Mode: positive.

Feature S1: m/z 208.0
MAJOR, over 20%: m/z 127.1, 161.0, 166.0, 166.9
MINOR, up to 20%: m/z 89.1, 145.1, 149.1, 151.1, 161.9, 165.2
Reads as inorganic or metal-containing ion. This scan alone may not settle the call. Confidence 0.78. tR 13.4 min.

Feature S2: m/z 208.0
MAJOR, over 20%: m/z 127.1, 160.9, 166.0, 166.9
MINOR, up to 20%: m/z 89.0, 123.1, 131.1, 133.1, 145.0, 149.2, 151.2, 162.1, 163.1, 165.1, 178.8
Reads as inorganic or metal-containing ion. This scan alone may not settle the call. Confidence 0.76. tR 13.2 min.

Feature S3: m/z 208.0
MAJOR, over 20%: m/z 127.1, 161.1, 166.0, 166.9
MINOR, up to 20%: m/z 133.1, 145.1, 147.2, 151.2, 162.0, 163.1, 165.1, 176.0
Reads as inorganic or metal-containing ion. This scan alone may not settle the call. Confidence 0.78. tR 13.5 min.

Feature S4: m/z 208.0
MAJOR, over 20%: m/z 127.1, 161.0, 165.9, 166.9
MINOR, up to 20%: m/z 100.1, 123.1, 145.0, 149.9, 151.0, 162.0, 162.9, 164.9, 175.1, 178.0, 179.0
Reads as inorganic or metal-containing ion. This scan alone may not settle the call. Confidence 0.78. tR 13.4 min.

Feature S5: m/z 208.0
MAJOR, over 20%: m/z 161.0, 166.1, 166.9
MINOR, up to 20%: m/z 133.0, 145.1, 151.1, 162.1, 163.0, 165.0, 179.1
Reads as inorganic or metal-containing ion. This scan alone may not settle the call. Confidence 0.78. tR 13.4 min.

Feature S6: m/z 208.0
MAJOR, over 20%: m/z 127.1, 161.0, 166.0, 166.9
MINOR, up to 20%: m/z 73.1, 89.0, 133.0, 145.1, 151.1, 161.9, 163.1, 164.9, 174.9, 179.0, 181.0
Reads as inorganic or metal-containing ion. Confidence 0.80. tR 13.3 min.

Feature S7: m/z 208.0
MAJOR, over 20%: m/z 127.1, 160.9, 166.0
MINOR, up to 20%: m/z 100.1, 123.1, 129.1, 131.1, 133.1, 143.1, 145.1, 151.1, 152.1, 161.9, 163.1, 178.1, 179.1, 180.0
Reads as inorganic or metal-containing ion. This scan alone may not settle the call. Confidence 0.78. tR 13.3 min.

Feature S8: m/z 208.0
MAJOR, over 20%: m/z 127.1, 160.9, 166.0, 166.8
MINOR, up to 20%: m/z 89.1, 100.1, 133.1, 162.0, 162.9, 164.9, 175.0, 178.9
Reads as inorganic or metal-containing ion. This scan alone may not settle the call. Confidence 0.77. tR 13.5 min.

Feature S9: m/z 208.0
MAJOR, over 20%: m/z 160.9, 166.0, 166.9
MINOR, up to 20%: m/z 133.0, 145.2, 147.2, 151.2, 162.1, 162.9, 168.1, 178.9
Reads as inorganic or metal-containing ion. This scan alone may not settle the call. Confidence 0.78. tR 13.3 min.

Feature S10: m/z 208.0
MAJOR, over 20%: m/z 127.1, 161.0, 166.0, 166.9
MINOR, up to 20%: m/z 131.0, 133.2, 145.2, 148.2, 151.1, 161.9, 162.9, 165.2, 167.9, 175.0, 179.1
Reads as inorganic or metal-containing ion. This scan alone may not settle the call. Confidence 0.76. tR 13.2 min.

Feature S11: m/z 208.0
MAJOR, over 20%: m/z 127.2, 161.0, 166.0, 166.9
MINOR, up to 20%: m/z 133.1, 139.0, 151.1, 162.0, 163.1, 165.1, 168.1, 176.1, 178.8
Reads as inorganic or metal-containing ion. This scan alone may not settle the call. Confidence 0.78. tR 13.4 min.

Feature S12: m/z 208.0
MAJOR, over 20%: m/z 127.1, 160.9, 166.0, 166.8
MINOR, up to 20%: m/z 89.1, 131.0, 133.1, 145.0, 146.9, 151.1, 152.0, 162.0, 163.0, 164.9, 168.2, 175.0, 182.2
Reads as inorganic or metal-containing ion. This scan alone may not settle the call. Confidence 0.78. tR 13.2 min.

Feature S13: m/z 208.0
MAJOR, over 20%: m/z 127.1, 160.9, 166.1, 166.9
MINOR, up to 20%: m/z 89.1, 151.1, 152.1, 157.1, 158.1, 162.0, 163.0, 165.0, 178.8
Reads as inorganic or metal-containing ion. This scan alone may not settle the call. Confidence 0.78. tR 13.3 min.

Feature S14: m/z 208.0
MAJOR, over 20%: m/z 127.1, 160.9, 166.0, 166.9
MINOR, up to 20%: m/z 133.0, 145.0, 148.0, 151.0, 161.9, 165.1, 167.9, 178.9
Reads as inorganic or metal-containing ion. This scan alone may not settle the call. Confidence 0.78. tR 13.5 min.

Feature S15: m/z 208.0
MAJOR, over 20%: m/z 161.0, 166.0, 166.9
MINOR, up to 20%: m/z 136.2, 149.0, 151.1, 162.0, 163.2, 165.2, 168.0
Reads as inorganic or metal-containing ion. This scan alone may not settle the call. Confidence 0.74. tR 13.3 min.

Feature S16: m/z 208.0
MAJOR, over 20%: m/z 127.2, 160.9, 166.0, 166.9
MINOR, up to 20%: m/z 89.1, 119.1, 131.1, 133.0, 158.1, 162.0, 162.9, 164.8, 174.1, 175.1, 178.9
Reads as inorganic or metal-containing ion. This scan alone may not settle the call. Confidence 0.76. tR 13.3 min.

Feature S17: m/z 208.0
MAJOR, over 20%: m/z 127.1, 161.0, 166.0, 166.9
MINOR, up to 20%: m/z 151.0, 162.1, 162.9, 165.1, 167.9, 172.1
Reads as inorganic or metal-containing ion. This scan alone may not settle the call. Confidence 0.78. tR 13.4 min.

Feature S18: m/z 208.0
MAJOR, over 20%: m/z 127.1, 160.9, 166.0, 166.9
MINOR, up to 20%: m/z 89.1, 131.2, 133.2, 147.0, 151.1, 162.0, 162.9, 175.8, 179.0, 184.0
Reads as inorganic or metal-containing ion. This scan alone may not settle the call. Confidence 0.78. tR 13.2 min.

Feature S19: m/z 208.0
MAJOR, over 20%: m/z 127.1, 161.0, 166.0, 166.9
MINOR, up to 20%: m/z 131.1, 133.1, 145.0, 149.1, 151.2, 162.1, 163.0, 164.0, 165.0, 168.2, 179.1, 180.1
Reads as inorganic or metal-containing ion. This scan alone may not settle the call. Confidence 0.74. tR 13.2 min.

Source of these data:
Organism: Thalassiosira pseudonana
Instrument: Thermo Scientific LTQ FT Ultra
Study design: The study characterizes dissolved organic matter produced by the diatom Thalassiosira pseudonana using untargeted metabolomics. It profiles both intracellular (endo) and extracellular (exo) metabolites.
Method: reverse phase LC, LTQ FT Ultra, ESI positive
Extract: 90:10 water:acetonitrile
Study: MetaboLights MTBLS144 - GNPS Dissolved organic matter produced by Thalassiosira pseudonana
